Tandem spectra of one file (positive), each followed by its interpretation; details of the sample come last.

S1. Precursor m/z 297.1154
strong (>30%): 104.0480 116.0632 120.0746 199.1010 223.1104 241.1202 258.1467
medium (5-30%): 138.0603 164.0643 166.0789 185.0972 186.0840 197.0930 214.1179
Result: Unknown. Observed at 2.5 min.

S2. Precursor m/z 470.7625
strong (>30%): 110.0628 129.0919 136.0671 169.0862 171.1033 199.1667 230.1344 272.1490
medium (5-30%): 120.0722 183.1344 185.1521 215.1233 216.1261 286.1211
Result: No confident match or formula. Observed at 2.6 min.

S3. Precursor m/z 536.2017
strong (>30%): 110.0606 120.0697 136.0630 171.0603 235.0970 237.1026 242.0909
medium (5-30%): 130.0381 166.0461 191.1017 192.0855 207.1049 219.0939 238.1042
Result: By mass alone: 110.0606 C6H8NO+. Observed at 2.7 min.

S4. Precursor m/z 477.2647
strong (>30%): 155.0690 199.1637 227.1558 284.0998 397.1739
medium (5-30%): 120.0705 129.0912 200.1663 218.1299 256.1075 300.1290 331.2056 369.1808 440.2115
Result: Losses from the precursor: C6H10O4 to 331.2056. By mass alone: 129.0912 C7H13O2+. Observed at 2.8 min.

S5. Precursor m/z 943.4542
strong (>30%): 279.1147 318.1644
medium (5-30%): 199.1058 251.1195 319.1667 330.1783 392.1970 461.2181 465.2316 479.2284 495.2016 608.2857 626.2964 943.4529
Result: Ion formula probably C45H67N8O12S+. Observed at 3.0 min.

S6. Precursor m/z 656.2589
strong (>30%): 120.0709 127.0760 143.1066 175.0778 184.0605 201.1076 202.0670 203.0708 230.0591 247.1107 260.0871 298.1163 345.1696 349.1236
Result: By mass alone: 143.1066 C8H15O2+, 127.0760 C7H11O2+. Observed at 3.1 min.

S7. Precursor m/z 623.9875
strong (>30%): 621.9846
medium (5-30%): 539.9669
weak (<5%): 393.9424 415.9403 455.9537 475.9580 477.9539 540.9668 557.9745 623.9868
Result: Likely inorganic or metal-containing ion. Observed at 3.1 min.

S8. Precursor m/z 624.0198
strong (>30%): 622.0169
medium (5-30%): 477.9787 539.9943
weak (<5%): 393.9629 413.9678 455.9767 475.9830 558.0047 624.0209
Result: Likely inorganic or metal-containing ion. Observed at 3.1 min.

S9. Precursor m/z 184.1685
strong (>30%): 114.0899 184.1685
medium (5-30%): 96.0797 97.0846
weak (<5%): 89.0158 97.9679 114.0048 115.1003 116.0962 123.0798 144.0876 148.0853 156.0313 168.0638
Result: C11H22NO+; most likely C11H21NO as [M+H]+. No structure assigned. Observed at 3.8 min.

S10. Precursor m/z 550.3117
strong (>30%): 184.0716 [C5H15NO4P+]
medium (5-30%): 104.1063 [C5H14NO+] 110.0703 124.9995 [C2H6O4P+] 166.0590 504.2587 532.2977 [C26H47NO8P+ loss of H2O] 550.3086 [C26H49NO9P+ precursor]
weak (<5%): 129.1003 185.0756 212.0985 223.1467 229.1420 [C12H21O4+] 258.1157
Result: Tentatively the lipid PC 18:1;O2 (C26H50NO10P, [M+H-H2O]+). Observed at 3.8 min.

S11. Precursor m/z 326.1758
strong (>30%): 181.0670 [C10H13OS+ loss of C7H15NO2] 237.1297 [C14H21OS+ loss of C3H7NO2]
medium (5-30%): 105.0691 [C8H9+] 111.0263 [C6H7S+] 123.0270 123.0871 136.0753 [C8H10NO+ loss of C9H18O2S] 147.0799 [C10H11O+ loss of C7H17NO2S] 182.0677 183.0592 225.0216 238.1335 244.0623 249.1503 [C12H25O3S+ loss of C5H3N]
Result: C17H28NO3S+; most likely C17H27NO3S as [M+H]+. No structure assigned. This scan alone may not settle the call. Observed at 3.9 min.

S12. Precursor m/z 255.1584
strong (>30%): 107.0848 [C8H11+ loss of C6H12O4] 109.0996 [C8H13+ loss of C6H10O4] 111.0805 [C7H11O+ loss of C7H12O3] 125.0955 [C8H13O+ loss of C6H10O3] 133.1002 [C10H13+ loss of C4H10O4] 135.0792 [C9H11O+ loss of C5H12O3] 137.0950 [C9H13O+ loss of C5H10O3] 139.0734 [C8H11O2+ loss of C6H12O2] 149.1322 [C11H17+ loss of C3H6O4] 151.1466 [C11H19+ loss of C3H4O4] 167.1419 [C11H19O+ loss of C3H4O3] 195.1368 [C12H19O2+ loss of C2H4O2]
medium (5-30%): 121.0999 [C9H13+ loss of C5H10O4] 123.1166 [C9H15+ loss of C5H8O4]
Result: C14H23O4+; most likely C14H22O4 as [M+H]+. No structure assigned. Observed at 4.0 min.

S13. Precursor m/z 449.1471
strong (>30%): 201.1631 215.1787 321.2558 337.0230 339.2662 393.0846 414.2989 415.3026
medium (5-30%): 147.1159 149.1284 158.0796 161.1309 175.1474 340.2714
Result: Losses from the precursor: C4H8 to 393.0846. By mass alone: 147.1159 C11H15+. Observed at 4.1 min.

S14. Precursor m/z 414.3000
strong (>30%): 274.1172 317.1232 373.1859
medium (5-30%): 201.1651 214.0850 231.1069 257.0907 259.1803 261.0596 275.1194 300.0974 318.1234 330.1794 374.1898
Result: Ion formula C26H40NO3+; adduct and structure open. This scan alone may not settle the call. Much of the strong signal is not assigned to this ion. Observed at 4.1 min.

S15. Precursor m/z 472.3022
strong (>30%): 472.3010 [C26H43NNaO5+ precursor]
medium (5-30%): 120.0773 [C6H11NNa+] 149.0233 [C8H5O3+] 189.1273 [C13H17O+] 211.1446 245.0761 [C12H14NaO4+] 247.0832 249.0626 284.1752 297.2533 317.1220 330.1814 373.1849 454.2911 [C26H41NNaO4+ loss of H2O]
Result: Likely Glycoursodeoxycholic acid, CC(CCC(=O)NCC(=O)O)C1CCC2C3C(O)CC4CC(O)CCC4(C)C3CCC12C or a close isomer (C26H43NO5, [M+Na]+). This scan alone may not settle the call. Observed at 4.1 min.
Possible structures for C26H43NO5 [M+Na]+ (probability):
0.07 Glycohyodeoxycholic acid, CC(CCC(=O)NCC(=O)O)C1CCC2C3CC(O)C4CC(O)CCC4(C)C3CCC12C
0.03 Glycoursodeoxycholic acid, CC(CCC(=O)NCC(=O)O)C1CCC2C3C(O)CC4CC(O)CCC4(C)C3CCC12C
0.90 other

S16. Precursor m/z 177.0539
strong (>30%): 121.0278 [C7H5O2+ loss of C3H4O] 149.0220 [C8H5O3+ loss of C2H4]
medium (5-30%): 91.0510 93.0318 [C6H5O+ loss of C4H4O2] 122.0297 150.0259
weak (<5%): 58.9940 78.8813 102.9907 116.9719 118.0623 121.0027 150.9732 165.9858
Result: Ion formula C10H9O3+; adduct and structure open. This scan alone may not settle the call. Observed at 4.2 min.
Possible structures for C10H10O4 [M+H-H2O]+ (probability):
0.32 Monoethyl phthalate, CCOC(=O)c1ccccc1C(=O)O
0.68 other

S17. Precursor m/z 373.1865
strong (>30%): 214.0862 [C13H12NO2+ loss of C6H13N3O2] 259.1799 [C16H23N2O+ loss of C3H2N2O3] 274.1160 [C14H16N3O3+ loss of C5H9NO] 317.1238 [C15H17N4O4+ loss of C4H8]
medium (5-30%): 131.0856 [C10H11+] 149.0242 181.0326 225.0426 231.1127 [C13H15N2O2+ loss of C6H10N2O2] 240.0637 [C14H10NO3+ loss of C5H15N3O] 244.1669 257.0931 330.1764 [C18H24N3O3+ loss of HNCO] 373.1872 [C19H25N4O4+ precursor]
Result: C19H25N4O4+; most likely C19H24N4O4 as [M+H]+. No structure assigned. This scan alone may not settle the call. Observed at 4.2 min.

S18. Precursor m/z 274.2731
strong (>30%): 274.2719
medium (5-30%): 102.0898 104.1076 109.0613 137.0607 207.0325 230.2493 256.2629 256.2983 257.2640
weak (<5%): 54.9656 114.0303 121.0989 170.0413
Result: Ion formula C16H36NO2+; adduct and structure open. Observed at 4.2 min.

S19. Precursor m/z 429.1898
strong (>30%): 105.0693 [C8H9+] 119.0846 [C9H11+] 133.0638 [C9H9O+] 215.1780 [C16H23+] 229.1556 [C16H21O+] 321.2562 339.2691 414.2959
medium (5-30%): 161.1290 199.1472 [C15H19+] 203.1400 227.1776 [C17H23+] 243.1713 [C17H23O+ loss of C7H6O6] 257.1898 [C18H25O+ loss of C6H4O6]
Result: Ion formula probably C24H29O7+. Observed at 4.2 min.

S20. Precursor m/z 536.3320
strong (>30%): 104.1053 [C5H14NO+] 184.0723 [C5H15NO4P+]
medium (5-30%): 124.9975 181.0983 [C7H18O3P+] 185.0771 186.0723 197.1338 258.1063 339.2663 353.2659 [C21H37O4+ loss of C5H14NO4P] 470.2556 488.2685 506.2843 [C24H45NO8P+ loss of C2H6] 534.3143
Result: Ion formula probably C26H51NO8P+. Likely class: Glycerophospholipids. Observed at 4.2 min.

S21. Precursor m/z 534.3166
strong (>30%): 184.0720 [C5H15NO4P+]
medium (5-30%): 104.1051 [C5H14NO+] 124.9972 133.1006 [C10H13+] 186.0712 217.0870 225.0456 226.1004 227.0989 258.1090 294.1054 320.1319 353.2248 401.2196 [C24H34O3P+ loss of C2H15NO5]
Result: Ion formula probably C26H49NO8P+. Observed at 4.4 min.

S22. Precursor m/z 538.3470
strong (>30%): 184.0723 [C5H15NO4P+] 520.3374 [C26H51NO7P+ loss of H2O]
medium (5-30%): 104.1051 [C5H14NO+] 129.1018 129.9706 135.1171 [C10H15+] 211.9773 263.1665 269.1561 329.1499 369.1966 506.3314 521.3459 536.3320
Result: Tentatively the lipid LPC 18:1;O (C26H52NO8P, [M+H]+). Observed at 4.4 min.

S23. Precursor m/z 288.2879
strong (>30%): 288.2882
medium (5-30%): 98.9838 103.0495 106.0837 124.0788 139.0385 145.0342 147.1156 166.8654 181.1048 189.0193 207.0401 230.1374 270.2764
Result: Ion formula C17H38NO2+; adduct and structure open. This scan alone may not settle the call. Observed at 4.5 min.

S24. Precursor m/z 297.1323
strong (>30%): 133.0639 [C9H9O+ loss of C6H12O5]
medium (5-30%): 95.0857 [C7H11+] 98.9759 105.0706 [C8H9+ loss of C7H12O6] 105.0866 107.0845 [C8H11+ loss of C7H10O6] 121.1015 [C9H13+ loss of C6H8O6] 125.0573 129.0680 [C10H9+ loss of C5H12O6] 131.0880 134.0672 153.1278 [C10H17O+ loss of C5H4O5] 203.0802 249.1088 [C14H17O4+ loss of CH4O2]
Result: Ion formula probably C15H21O6+. Observed at 4.5 min.

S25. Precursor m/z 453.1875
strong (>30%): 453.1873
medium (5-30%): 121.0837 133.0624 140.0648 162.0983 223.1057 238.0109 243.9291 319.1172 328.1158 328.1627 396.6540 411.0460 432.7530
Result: Ion formula probably C24H30NaO7+. This scan alone may not settle the call. Observed at 4.5 min.

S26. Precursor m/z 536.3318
strong (>30%): 184.0722 [C5H15NO4P+]
medium (5-30%): 55.8966 80.8818 104.1071 [C5H14NO+] 121.0399 142.1166 170.0414 183.1168 [C14H15+] 263.1248 [C15H19O4+] 303.1151 413.3869 419.0887 502.3518 536.3328 [C26H51NO8P+ precursor]
Result: C26H51NO8P+; most likely C26H50NO8P as [M+H]+. No structure assigned. Observed at 4.6 min.

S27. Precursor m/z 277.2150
strong (>30%): 119.0849 [C9H11+ loss of C9H18O2]
medium (5-30%): 91.0532 [C7H7+ loss of C11H22O2] 92.0591 101.0605 [C5H9O2+ loss of C13H20] 105.0695 [C8H9+ loss of C10H20O2] 107.0835 115.0536 [C9H7+ loss of C9H22O2] 115.0728 120.0888 133.0628 [C9H9O+ loss of C9H20O] 152.9421 173.1328 [C13H17+ loss of C5H12O2] 185.9303 189.1095
Result: Ion formula probably C18H29O2+. Observed at 4.6 min.

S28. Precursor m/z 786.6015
strong (>30%): 184.0722 [C5H15NO4P+]
medium (5-30%): 108.0837 170.1813 233.1144 [C14H17O3+] 267.2671 [C18H35O+] 328.9517 339.2922 373.1980 409.1719 570.7802 603.5248 604.5285 [C38H70NO4+ loss of C6H15O4P] 605.5471 [C39H73O4+ loss of C5H12NO4P] 622.0309
Result: Ion formula probably C44H85NO8P+. Likely class: Glycerophospholipids. Observed at 4.8 min.

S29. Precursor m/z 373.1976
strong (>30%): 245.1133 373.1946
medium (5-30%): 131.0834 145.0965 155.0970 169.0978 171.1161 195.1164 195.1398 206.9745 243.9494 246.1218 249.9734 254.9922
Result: Ion formula probably C20H30NaO5+. Observed at 4.8 min.

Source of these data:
Species: Homo sapiens
MS platform: maXis
Study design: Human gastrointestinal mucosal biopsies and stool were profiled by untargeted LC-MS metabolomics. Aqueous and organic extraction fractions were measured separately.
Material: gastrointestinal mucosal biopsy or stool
Method: organic extract, maXis
Data set: Human dataset
Keywords: Human, Gastrointestinal tract
